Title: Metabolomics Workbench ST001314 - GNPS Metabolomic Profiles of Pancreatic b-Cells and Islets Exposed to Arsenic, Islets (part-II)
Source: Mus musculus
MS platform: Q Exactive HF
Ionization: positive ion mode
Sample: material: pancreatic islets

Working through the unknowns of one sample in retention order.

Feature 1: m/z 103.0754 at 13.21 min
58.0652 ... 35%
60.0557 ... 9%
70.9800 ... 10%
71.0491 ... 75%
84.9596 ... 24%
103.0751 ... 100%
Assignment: C5H11O2+; most likely C5H10O2 as [M+H]+. No structure assigned.

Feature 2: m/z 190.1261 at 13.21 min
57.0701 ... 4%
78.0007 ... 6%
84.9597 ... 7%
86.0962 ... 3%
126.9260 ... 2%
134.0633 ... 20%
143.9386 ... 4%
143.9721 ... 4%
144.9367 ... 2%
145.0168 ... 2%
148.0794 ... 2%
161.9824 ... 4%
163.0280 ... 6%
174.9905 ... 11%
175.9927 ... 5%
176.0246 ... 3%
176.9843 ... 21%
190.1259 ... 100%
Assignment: Tentative composition C9H20NOS+.

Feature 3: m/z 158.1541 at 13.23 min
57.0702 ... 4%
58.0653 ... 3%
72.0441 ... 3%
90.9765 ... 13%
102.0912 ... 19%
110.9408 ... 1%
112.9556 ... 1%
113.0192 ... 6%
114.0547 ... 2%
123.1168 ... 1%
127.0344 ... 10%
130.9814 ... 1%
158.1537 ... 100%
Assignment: Tentative composition C9H20NO+.
